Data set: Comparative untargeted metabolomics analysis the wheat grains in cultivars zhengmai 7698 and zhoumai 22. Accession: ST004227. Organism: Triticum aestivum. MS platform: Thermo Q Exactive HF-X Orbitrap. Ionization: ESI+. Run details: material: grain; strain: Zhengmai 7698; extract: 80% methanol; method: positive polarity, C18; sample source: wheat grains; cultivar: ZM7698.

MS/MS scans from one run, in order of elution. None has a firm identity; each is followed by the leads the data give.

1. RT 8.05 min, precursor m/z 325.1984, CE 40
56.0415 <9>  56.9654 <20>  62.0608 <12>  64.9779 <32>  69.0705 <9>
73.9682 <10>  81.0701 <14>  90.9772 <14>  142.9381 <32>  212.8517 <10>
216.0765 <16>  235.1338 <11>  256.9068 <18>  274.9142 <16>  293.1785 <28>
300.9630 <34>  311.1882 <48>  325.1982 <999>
Best ion formula, uncertain: C16H30NaO5+. Another ion of the same compound would help confirm this.

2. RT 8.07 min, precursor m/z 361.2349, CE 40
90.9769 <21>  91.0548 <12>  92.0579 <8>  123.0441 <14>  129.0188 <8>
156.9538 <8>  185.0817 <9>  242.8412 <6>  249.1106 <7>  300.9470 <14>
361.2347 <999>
Best ion formula, uncertain: C20H34NaO4+. A better scan would help confirm this.

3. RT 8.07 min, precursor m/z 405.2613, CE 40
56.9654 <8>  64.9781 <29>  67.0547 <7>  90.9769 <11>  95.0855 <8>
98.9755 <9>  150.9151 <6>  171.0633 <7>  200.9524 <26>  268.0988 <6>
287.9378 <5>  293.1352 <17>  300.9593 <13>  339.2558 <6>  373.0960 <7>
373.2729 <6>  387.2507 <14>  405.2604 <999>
Ion formula C22H38NaO5+; adduct and structure open. A better scan would help confirm this.

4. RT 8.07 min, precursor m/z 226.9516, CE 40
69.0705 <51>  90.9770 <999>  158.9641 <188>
Probably not a sample metabolite as such: salt cluster ion, C3H3O6Na4+. (p = 0.97) The spectrum may be mixed.

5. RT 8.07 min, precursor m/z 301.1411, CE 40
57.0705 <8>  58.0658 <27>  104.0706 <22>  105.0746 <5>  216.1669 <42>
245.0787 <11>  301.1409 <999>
Ion formula C16H22NaO4+; adduct and structure open. A better scan would help confirm this.

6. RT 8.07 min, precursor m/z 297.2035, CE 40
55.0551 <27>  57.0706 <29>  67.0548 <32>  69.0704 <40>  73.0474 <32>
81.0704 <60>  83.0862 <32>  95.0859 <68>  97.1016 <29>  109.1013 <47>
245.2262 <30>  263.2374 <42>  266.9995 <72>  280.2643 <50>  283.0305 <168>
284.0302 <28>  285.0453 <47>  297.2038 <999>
Ion C15H30NaO4+, likely [M+Na]+ of C15H30O4; structure open.

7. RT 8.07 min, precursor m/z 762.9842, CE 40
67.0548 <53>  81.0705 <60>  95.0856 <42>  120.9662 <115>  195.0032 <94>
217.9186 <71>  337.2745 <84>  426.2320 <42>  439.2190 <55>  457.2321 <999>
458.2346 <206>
Small ions: 81.0705 C6H9+, 67.0548 C5H7+. No confident formula. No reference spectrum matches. The spectrum may be mixed.

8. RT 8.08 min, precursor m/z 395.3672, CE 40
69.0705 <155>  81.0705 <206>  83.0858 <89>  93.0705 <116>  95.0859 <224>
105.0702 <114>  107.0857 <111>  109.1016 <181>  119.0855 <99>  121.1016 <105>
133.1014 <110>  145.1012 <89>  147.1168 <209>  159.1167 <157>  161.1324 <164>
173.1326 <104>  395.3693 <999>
Ion C29H47+, likely [M+H-2H2O]+ of C29H50O2; structure open. Class: Steroids and steroid derivatives. (p = 0.81) The spectrum may be mixed.
Peak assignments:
- 395.3693 precursor
- 173.1326 C13H17+
- 161.1324 C12H17+
- 159.1167 C12H15+
- 147.1168 C11H15+
- 145.1012 C11H13+
- 133.1014 C10H13+
- 121.1016 C9H13+
- 119.0855 C9H11+
- 109.1016 C8H13+
- 107.0857 C8H11+
- 105.0702 C8H9+
- 95.0859 C7H11+
- 93.0705 C7H9+
- 83.0858 C6H11+
- 81.0705 C6H9+
- 69.0705 C5H9+

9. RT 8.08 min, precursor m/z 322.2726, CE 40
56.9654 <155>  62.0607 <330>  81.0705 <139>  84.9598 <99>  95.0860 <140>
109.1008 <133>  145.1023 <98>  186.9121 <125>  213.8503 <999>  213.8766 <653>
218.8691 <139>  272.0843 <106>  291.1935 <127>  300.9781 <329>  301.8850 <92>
Small ions: 109.1008 C8H13+, 95.0860 C7H11+, 81.0705 C6H9+, 62.0607 C2H8NO+. No confident formula. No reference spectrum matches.

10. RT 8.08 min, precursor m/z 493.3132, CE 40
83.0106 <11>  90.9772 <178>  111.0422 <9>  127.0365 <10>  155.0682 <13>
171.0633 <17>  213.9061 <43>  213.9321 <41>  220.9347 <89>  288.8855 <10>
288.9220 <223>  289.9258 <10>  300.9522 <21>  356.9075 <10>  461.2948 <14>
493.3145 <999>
Best ion formula, uncertain: C26H46NaO7+. The spectrum may be mixed.

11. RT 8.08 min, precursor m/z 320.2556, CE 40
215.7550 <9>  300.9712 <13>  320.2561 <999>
Ion formula C18H35NNaO2+; adduct and structure open. Another ion of the same compound would help confirm this.

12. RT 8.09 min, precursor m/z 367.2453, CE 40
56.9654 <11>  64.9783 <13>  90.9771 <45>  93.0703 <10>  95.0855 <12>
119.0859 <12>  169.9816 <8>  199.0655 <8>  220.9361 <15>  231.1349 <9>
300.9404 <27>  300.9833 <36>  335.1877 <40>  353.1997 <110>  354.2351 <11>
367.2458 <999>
Small ions: 119.0859 C9H11+, 95.0855 C7H11+, 93.0703 C7H9+. No confident formula. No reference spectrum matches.

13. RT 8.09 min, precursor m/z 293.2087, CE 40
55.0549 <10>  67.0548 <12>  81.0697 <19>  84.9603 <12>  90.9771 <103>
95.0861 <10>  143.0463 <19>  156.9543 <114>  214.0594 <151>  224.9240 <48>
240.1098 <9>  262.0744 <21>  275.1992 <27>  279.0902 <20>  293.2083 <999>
Mass differences fit H2O to 275.1992. Small ions: 95.0861 C7H11+, 81.0697 C6H9+, 67.0548 C5H7+, 55.0549 C4H7+. No confident formula. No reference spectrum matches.

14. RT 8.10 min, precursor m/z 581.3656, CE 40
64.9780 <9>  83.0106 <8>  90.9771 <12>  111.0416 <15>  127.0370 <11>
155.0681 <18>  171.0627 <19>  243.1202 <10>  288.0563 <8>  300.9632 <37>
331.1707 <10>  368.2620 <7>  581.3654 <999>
Ion formula C30H54NaO9+; adduct and structure open.

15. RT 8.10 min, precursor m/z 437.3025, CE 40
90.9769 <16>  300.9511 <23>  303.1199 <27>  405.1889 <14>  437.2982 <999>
Ion formula C27H42NaO3+; adduct and structure open. Another ion of the same compound would help confirm this. The spectrum may be mixed.

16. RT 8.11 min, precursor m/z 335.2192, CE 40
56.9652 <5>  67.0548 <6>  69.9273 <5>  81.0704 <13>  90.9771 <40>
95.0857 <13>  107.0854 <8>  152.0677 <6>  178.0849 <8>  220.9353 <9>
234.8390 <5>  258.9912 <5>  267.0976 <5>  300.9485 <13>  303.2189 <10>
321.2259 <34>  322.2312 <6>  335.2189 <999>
Small ions: 107.0854 C8H11+, 95.0857 C7H11+, 81.0704 C6H9+, 67.0548 C5H7+. No confident formula. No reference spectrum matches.

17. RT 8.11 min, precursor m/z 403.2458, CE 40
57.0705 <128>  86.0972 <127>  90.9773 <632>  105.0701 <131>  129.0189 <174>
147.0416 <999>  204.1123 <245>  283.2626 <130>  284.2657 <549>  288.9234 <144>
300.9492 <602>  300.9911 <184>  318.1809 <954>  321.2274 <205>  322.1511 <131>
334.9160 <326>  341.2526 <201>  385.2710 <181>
Small ions: 129.0189 C5H5O4+, 105.0701 C8H9+, 86.0972 C5H12N+, 57.0705 C4H9+. No confident formula. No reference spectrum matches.

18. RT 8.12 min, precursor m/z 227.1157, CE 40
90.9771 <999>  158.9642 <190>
Ion formula C12H16N2NaO+; adduct and structure open. Another ion of the same compound would help confirm this. Much of the strong signal is not assigned to this ion. The spectrum may be mixed.

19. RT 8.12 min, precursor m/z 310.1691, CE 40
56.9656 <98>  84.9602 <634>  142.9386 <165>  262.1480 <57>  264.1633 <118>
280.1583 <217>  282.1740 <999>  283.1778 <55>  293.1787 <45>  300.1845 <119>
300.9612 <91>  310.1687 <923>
Mass differences fit CO to 282.1740, CH2O to 280.1583, CH2O2 to 264.1633. No confident formula. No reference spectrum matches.

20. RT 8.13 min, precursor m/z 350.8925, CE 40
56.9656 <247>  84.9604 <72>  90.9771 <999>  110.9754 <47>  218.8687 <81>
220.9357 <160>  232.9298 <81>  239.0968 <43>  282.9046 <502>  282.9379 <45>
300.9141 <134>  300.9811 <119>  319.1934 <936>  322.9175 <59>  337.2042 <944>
Likely inorganic or metal-containing ion. (p = 0.80) The spectrum may be mixed.

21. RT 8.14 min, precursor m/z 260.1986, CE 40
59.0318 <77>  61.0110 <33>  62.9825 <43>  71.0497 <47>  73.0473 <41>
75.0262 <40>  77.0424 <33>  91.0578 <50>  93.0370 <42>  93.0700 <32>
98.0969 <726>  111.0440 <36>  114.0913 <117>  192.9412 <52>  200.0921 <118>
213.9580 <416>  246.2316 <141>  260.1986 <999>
Small ions: 98.0969 C6H12N+, 71.0497 C4H7O+. No confident formula. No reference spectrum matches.

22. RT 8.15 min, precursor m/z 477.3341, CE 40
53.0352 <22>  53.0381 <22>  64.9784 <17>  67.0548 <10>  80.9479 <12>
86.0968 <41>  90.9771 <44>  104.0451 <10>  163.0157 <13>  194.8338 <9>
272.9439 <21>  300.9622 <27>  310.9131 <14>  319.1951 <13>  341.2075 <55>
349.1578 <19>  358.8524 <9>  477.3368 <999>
Small ions: 86.0968 C5H12N+, 67.0548 C5H7+, 53.0381 C4H5+. Possible markers: 86.0968 (leucine or isoleucine immonium). No confident formula. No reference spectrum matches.

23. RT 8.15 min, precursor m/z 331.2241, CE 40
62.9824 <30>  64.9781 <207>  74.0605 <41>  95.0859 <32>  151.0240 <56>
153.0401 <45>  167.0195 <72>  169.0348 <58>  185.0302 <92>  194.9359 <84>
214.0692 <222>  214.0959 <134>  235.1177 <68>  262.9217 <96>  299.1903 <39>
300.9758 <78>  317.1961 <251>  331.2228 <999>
Small ions: 95.0859 C7H11+, 74.0605 C3H8NO+. No confident formula. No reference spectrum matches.

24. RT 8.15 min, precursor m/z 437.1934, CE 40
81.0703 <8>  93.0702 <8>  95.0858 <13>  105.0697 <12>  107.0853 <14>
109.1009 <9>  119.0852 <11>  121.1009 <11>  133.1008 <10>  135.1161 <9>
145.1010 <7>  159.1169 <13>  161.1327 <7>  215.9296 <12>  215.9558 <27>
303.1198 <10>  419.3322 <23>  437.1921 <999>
Small ions: 161.1327 C12H17+, 159.1169 C12H15+, 145.1010 C11H13+, 121.1009 C9H13+, 109.1009 C8H13+, 107.0853 C8H11+, 105.0697 C8H9+, 95.0858 C7H11+, 93.0702 C7H9+, 81.0703 C6H9+. No confident formula. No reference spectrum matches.

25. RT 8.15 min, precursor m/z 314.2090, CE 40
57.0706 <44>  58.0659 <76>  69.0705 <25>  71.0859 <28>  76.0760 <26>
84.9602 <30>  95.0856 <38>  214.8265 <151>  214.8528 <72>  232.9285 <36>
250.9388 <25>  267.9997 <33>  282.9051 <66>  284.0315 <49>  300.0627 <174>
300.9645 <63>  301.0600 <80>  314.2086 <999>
Small ions: 95.0856 C7H11+, 76.0760 C3H10NO+, 71.0859 C5H11+, 69.0705 C5H9+, 58.0659 C3H8N+, 57.0706 C4H9+. No confident formula. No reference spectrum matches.
